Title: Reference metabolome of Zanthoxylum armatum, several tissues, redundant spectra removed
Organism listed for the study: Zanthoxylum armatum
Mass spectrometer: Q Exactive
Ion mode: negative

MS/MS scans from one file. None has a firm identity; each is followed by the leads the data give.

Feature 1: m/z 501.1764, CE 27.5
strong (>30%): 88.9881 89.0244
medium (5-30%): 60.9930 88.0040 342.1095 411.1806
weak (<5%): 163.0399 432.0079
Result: Best ion formula, uncertain: C26H29O10-. Estimated probability 0.54.
Annotated peaks: 60.9930 = CHO3-; 88.9881 = C2HO4-; 89.0244 = C3H5O3-

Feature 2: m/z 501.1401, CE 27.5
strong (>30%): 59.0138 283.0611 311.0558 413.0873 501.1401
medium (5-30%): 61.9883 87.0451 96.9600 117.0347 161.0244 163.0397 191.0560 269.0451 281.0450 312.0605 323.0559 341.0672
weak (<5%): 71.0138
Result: Best ion formula, uncertain: C25H25O11-. Estimated probability 0.88.
Annotated peaks: 59.0138 = C2H3O2-; 71.0138 = C3H3O2-; 87.0451 = C4H7O2-; 117.0347 = C8H5O-; 161.0244 = C9H5O3-; 163.0397 = C9H7O3-; 191.0560 = C7H11O6-; 283.0611 = C16H11O5-; 311.0558 = C17H11O6-; 323.0559 = C18H11O6-; 341.0672 = C18H13O7-; 501.1401 = precursor

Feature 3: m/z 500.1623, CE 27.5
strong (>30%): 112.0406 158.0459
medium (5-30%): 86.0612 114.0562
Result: Best ion formula, uncertain: C18H30NO15-. Estimated probability 0.57.
Annotated peaks: 86.0612 = C4H8NO-; 112.0406 = C5H6NO2-; 114.0562 = C5H8NO2-; 158.0459 = C6H8NO4-

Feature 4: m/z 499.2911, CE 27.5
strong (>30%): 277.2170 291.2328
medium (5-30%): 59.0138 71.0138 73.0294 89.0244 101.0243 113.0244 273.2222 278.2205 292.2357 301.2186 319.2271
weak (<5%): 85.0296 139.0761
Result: Best ion formula, uncertain: C26H43O9-. Estimated probability 0.54.
Annotated peaks: 59.0138 = C2H3O2-; 71.0138 = C3H3O2-; 73.0294 = C3H5O2-; 89.0244 = C3H5O3-; 101.0243 = C4H5O3-; 113.0244 = C5H5O3-; 273.2222 = C19H29O-; 291.2328 = C19H31O2-; 301.2186 = C20H29O2-

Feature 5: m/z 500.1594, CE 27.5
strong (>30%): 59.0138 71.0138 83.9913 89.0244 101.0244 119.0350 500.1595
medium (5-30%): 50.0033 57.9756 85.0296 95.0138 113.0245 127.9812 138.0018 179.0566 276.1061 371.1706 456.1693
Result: Best ion formula, uncertain: C22H30NO10S-. Estimated probability 0.57.
Annotated peaks: 50.0033 = C3N-; 57.9756 = CNS-; 59.0138 = C2H3O2-; 71.0138 = C3H3O2-; 83.9913 = C3H2NS-; 85.0296 = C4H5O2-; 89.0244 = C3H5O3-; 95.0138 = C5H3O2-; 101.0244 = C4H5O3-; 113.0245 = C5H5O3-; 119.0350 = C4H7O4-; 127.9812 = C4H2NO2S-; 138.0018 = C6H4NOS-; 179.0566 = C6H11O6-; 276.1061 = C15H18NO2S-; 500.1595 = precursor

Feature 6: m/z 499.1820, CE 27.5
strong (>30%): 59.0138
medium (5-30%): 71.0137 85.0295 89.0243 101.0244 113.0243 187.0763 191.0558 231.1022 275.0921 307.1180 377.1591 395.1703 413.1805 481.1729
weak (<5%): 111.0087 161.0455 202.0634
Result: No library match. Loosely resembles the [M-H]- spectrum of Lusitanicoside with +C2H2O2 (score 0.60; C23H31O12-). Formula: undetermined. Small ions: 113.0243 C5H5O3-, 101.0244 C4H5O3-, 89.0243 C3H5O3-, 85.0295 C4H5O2-, 71.0137 C3H3O2-, 59.0138 C2H3O2-.

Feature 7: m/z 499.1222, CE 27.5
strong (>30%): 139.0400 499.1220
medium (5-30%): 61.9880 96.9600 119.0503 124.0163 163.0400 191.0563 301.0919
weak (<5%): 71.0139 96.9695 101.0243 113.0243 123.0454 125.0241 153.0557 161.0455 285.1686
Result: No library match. Formula: undetermined. Small ions: 153.0557 C8H9O3-, 139.0400 C7H7O3-, 123.0454 C7H7O2-, 113.0243 C5H5O3-, 101.0243 C4H5O3-, 71.0139 C3H3O2-.

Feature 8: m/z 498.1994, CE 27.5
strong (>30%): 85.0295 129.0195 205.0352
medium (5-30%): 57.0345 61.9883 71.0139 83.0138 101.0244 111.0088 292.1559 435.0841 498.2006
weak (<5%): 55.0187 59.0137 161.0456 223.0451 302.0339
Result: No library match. Candidate ion formulas, none certain: C23H32NO11- (score 0.63, explains 85%). The first would be C23H33NO11 as [M-H]-. Under C23H32NO11-: peaks explained: 292.1559 C16H22NO4-, 205.0352 C7H9O7-, 161.0456 C6H9O5-, 129.0195 C5H5O4-, 111.0088 C5H3O3-, 101.0244 C4H5O3-, 85.0295 C4H5O2-, 83.0138 C4H3O2-, 71.0139 C3H3O2-, 57.0345 C3H5O-.

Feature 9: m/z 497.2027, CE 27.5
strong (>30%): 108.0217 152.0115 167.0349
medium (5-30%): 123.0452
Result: Ion C24H33O11-, likely [M-H]- of C24H34O11; structure open. Estimated probability 0.73.
Candidates for C24H34O11 [M-H]-, with the chance of each: COc1cc(C(=O)O)ccc1OC1OC(COC(=O)C2CCC(C(C)(C)O)CC2)C(O)C(O)C1O (in silico), p=0.07; COc1cc(C(=O)OCC2OC(OC3C(C(C)C)CC4OC4(C)C3O)C(O)C(O)C2O)ccc1O (in silico), p=0.06; COc1cc(C(=O)OC2OC(COC(=O)C3CCC(C(C)(C)O)CC3)C(O)C(O)C2O)ccc1O (in silico), p=0.03; not listed, p=0.84
Annotated peaks: 108.0217 = C6H4O2-•; 123.0452 = C7H7O2-; 152.0115 = C7H4O4-•; 167.0349 = C8H7O4-

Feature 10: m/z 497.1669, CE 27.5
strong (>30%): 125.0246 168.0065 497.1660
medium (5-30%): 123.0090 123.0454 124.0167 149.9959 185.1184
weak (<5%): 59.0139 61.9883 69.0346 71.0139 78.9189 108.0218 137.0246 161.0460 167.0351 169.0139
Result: [M-H]- of C23H30O12; probably cypellocarpin A, CC(C)(O)C1CC=C(C(=O)OCC2OC(Oc3cc(C(=O)O)cc(O)c3O)C(O)C(O)C2O)CC1 or a near isomer. Estimated probability 0.79.
Annotated peaks: 59.0139 = C2H3O2-; 69.0346 = C4H5O-; 71.0139 = C3H3O2-; 123.0454 = C7H7O2-; 124.0167 = C6H4O3-•; 125.0246 = C6H5O3-; 137.0246 = C7H5O3-; 161.0460 = C6H9O5-; 167.0351 = C8H7O4-; 168.0065 = C7H4O5-•; 169.0139 = C7H5O5-; 185.1184 = C10H17O3-; 497.1660 = precursor

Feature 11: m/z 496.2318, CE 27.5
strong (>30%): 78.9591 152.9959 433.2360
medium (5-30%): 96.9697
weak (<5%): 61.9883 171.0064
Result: Ion C21H39NO10P-, likely [M-H]- of C21H40NO10P; structure open. Class: Glycerophospholipids. Estimated probability 0.76.
Annotated peaks: 78.9591 = O3P-; 96.9697 = H2O4P-; 152.9959 = C3H6O5P-

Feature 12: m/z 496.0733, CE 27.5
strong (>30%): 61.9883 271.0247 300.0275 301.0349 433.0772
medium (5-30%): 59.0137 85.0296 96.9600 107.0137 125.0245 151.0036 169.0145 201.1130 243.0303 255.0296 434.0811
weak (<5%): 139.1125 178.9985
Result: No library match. Formula: undetermined. Small ions: 125.0245 C6H5O3-, 85.0296 C4H5O2-, 59.0137 C2H3O2-.

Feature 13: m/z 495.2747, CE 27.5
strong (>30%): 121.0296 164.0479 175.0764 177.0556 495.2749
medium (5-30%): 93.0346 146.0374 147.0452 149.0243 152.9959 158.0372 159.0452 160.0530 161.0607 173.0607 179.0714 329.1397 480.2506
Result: Best ion formula, uncertain: C30H39O6-. Estimated probability 0.57.
Annotated peaks: 93.0346 = C6H5O-; 121.0296 = C7H5O2-; 147.0452 = C9H7O2-; 149.0243 = C8H5O3-; 158.0372 = C10H6O2-•; 159.0452 = C10H7O2-; 160.0530 = C10H8O2-•; 161.0607 = C10H9O2-; 164.0479 = C9H8O3-•; 173.0607 = C11H9O2-; 175.0764 = C11H11O2-; 177.0556 = C10H9O3-; 179.0714 = C10H11O3-; 329.1397 = C19H21O5-; 495.2749 = precursor

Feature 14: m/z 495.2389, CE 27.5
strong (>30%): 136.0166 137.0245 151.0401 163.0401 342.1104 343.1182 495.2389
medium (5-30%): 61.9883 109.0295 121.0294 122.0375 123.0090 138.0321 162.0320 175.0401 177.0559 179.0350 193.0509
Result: Composition C29H35O7-; not identified further. Class: Furanoid lignans. Estimated probability 1.00.
Annotated peaks: 109.0295 = C6H5O2-; 121.0294 = C7H5O2-; 136.0166 = C7H4O3-•; 137.0245 = C7H5O3-; 151.0401 = C8H7O3-; 162.0320 = C9H6O3-•; 163.0401 = C9H7O3-; 175.0401 = C10H7O3-; 177.0559 = C10H9O3-; 179.0350 = C9H7O4-; 193.0509 = C10H9O4-; 495.2389 = precursor

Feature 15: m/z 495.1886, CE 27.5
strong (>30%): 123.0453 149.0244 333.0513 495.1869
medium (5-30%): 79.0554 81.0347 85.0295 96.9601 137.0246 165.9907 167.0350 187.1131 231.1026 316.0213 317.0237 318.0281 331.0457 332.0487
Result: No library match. Formula: undetermined. Small ions: 149.0244 C8H5O3-, 123.0453 C7H7O2-, 85.0295 C4H5O2-, 81.0347 C5H5O-, 79.0554 C6H7-.

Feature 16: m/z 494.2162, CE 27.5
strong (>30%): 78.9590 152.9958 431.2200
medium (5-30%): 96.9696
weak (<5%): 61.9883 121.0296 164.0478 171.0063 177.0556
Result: Ion C21H37NO10P-, likely [M-H]- of C21H38NO10P; structure open. Class: Glycerophospholipids. Estimated probability 0.83.
Annotated peaks: 78.9590 = O3P-; 96.9696 = H2O4P-; 152.9958 = C3H6O5P-; 164.0478 = C5H11NO3P-; 171.0063 = C3H8O6P-

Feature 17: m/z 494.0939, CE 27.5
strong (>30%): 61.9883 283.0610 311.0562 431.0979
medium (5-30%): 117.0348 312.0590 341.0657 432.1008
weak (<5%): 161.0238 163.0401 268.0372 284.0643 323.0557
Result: Best ion formula, uncertain: C21H20NO13-. Estimated probability 0.69.
Annotated peaks: 117.0348 = C8H5O-; 283.0610 = C16H11O5-; 311.0562 = C17H11O6-

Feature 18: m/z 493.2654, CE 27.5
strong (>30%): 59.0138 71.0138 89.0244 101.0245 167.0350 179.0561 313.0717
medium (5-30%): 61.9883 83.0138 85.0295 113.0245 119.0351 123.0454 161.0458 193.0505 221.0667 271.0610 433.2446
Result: Ion C23H41O11-, likely [M+CH3COO]- of C21H38O9; structure open. Estimated probability 0.80.
Annotated peaks: 59.0138 = C2H3O2-; 71.0138 = C3H3O2-; 83.0138 = C4H3O2-; 85.0295 = C4H5O2-; 89.0244 = C3H5O3-; 101.0245 = C4H5O3-; 113.0245 = C5H5O3-; 119.0351 = C4H7O4-; 123.0454 = C7H7O2-; 161.0458 = C6H9O5-; 167.0350 = C8H7O4-; 179.0561 = C6H11O6-; 193.0505 = C10H9O4-; 221.0667 = C8H13O7-; 271.0610 = C15H11O5-; 433.2446 = C21H37O9- loss of C2H4O2

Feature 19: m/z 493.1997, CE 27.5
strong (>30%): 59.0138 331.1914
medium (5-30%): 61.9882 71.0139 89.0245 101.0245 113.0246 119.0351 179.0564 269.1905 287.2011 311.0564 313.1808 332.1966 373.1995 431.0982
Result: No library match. Formula: undetermined. Small ions: 113.0246 C5H5O3-, 101.0245 C4H5O3-, 89.0245 C3H5O3-, 71.0139 C3H3O2-, 59.0138 C2H3O2-.

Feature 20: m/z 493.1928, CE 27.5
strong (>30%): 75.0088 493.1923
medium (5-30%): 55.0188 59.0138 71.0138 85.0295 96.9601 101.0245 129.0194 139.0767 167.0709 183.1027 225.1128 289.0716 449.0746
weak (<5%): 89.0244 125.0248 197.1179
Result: Best ion formula, uncertain: C21H33O13-. Estimated probability 0.81.
Annotated peaks: 55.0188 = C3H3O-; 59.0138 = C2H3O2-; 71.0138 = C3H3O2-; 75.0088 = C2H3O3-; 85.0295 = C4H5O2-; 89.0244 = C3H5O3-; 101.0245 = C4H5O3-; 125.0248 = C6H5O3-; 129.0194 = C5H5O4-; 139.0767 = C8H11O2-; 167.0709 = C9H11O3-; 183.1027 = C10H15O3-; 197.1179 = C11H17O3-; 225.1128 = C12H17O4-; 493.1923 = precursor

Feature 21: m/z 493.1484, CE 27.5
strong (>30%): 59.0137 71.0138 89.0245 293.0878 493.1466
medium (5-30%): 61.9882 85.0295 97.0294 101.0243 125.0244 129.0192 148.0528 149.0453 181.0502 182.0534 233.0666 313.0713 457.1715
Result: Best ion formula, uncertain: C21H30ClO11-. Estimated probability 0.76.
Annotated peaks: 59.0137 = C2H3O2-; 71.0138 = C3H3O2-; 85.0295 = C4H5O2-; 89.0245 = C3H5O3-; 97.0294 = C5H5O2-; 101.0243 = C4H5O3-; 125.0244 = C6H5O3-; 129.0192 = C5H5O4-; 148.0528 = C9H8O2-•; 149.0453 = C5H9O5-; 181.0502 = C9H9O4-; 233.0666 = C9H13O7-; 293.0878 = C11H17O9-; 313.0713 = C11H18ClO8-; 457.1715 = C21H29O11- loss of HCl; 493.1466 = precursor

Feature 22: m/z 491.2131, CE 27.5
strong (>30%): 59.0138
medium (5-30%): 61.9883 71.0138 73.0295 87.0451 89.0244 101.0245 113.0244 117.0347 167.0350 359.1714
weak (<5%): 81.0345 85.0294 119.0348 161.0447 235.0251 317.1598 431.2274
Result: Ion C22H35O12-, likely [M-H]- of C22H36O12; structure open. Estimated probability 0.90.
Annotated peaks: 59.0138 = C2H3O2-; 71.0138 = C3H3O2-; 73.0295 = C3H5O2-; 85.0294 = C4H5O2-; 87.0451 = C4H7O2-; 89.0244 = C3H5O3-; 101.0245 = C4H5O3-; 113.0244 = C5H5O3-; 117.0347 = C8H5O-; 167.0350 = C8H7O4-; 359.1714 = C17H27O8-

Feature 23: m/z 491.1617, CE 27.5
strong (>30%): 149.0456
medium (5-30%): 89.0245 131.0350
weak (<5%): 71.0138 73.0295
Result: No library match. Candidate ion formulas, none certain: C30H23N2O5- (score 0.42, explains 92%). Small ions: 89.0245 C3H5O3-.

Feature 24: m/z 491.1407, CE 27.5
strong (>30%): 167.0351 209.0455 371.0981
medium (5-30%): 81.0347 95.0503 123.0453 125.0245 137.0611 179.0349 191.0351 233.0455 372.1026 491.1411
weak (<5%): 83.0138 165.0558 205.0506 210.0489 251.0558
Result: Tentatively CC(=O)c1c(OC2OC(CO)C(O)C(O)C2O)cc(O)c(C2OC(CO)C(O)C(O)C2O)c1O or a related isomer (C20H28O14, [M-H]-). Class: Organooxygen compounds. Estimated probability 0.51.
Candidates for C20H28O14 [M-H]-, with the chance of each: CC(=O)c1c(OC2OC(CO)C(O)C(O)C2O)cc(O)c(C2OC(CO)C(O)C(O)C2O)c1O, p=0.16; CC(=O)c1c(O)cc(OC2OC(CO)C(O)C(O)C2O)c(C2OC(CO)C(O)C(O)C2O)c1O (in silico), p=0.03; not listed, p=0.81
Annotated peaks: 81.0347 = C5H5O-; 83.0138 = C4H3O2-; 95.0503 = C6H7O-; 123.0453 = C7H7O2-; 125.0245 = C6H5O3-; 137.0611 = C8H9O2-; 167.0351 = C8H7O4-; 179.0349 = C9H7O4-; 191.0351 = C10H7O4-; 205.0506 = C11H9O4-; 209.0455 = C10H9O5-; 233.0455 = C12H9O5-; 251.0558 = C12H11O6-; 371.0981 = C16H19O10-; 491.1411 = precursor

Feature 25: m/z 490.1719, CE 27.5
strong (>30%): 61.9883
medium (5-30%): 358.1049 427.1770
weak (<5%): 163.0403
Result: Best ion formula, uncertain: C24H28NO10-. Estimated probability 0.58.
